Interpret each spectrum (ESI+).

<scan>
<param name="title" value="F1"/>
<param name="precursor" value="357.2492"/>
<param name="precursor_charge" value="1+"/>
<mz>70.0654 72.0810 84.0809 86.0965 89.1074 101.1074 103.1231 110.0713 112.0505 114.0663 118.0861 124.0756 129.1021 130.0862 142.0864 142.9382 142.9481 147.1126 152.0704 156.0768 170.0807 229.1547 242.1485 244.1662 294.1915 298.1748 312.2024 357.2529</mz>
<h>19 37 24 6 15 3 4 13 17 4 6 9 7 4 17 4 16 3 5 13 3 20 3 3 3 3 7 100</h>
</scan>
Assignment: By mass alone: 84.0809 C5H10N+, 72.0810 C4H10N+, 70.0654 C4H8N+. Possible markers: 84.0809 (lysine or pipecolate immonium), 70.0654 (proline immonium). Candidate ion formulas, none certain: C17H33N4O4+ 0.25. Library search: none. Elutes at 18 s.

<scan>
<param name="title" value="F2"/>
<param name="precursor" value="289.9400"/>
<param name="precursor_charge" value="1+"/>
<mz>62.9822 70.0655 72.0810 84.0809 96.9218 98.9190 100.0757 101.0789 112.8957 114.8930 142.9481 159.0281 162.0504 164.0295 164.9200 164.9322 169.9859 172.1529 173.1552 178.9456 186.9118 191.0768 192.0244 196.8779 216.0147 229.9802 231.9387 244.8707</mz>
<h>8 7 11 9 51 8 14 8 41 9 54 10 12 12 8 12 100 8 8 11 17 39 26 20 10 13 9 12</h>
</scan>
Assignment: By mass alone: 84.0809 C5H10N+, 72.0810 C4H10N+, 70.0655 C4H8N+. Formula: undetermined. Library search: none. Elutes at 15 s.

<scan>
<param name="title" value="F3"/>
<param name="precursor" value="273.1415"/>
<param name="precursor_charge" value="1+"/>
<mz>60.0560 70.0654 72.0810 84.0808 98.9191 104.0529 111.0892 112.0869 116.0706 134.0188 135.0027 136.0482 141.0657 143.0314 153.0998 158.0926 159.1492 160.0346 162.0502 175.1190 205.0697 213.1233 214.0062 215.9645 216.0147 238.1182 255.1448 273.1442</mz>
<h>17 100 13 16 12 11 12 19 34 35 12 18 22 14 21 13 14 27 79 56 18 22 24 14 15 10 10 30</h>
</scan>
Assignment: Losses from the precursor: C6H10O5 to 111.0892. Best ion formula, uncertain: C10H22N2NaO5+. This ion alone may not settle the call. (p = 0.63). Elutes at 16 s.

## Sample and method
Acquired on: Q Exactive
Preparation in this study: Stool (about 30 mg) extracted; C18 reversed-phase LC-MS/MS, positive mode, Q Exactive; 5 µL injection.
Run details: method: C18 reversed-phase, positive mode, Q Exactive; run type: pooled QC
Study: SEED - Hyperbaric
Keywords: stool
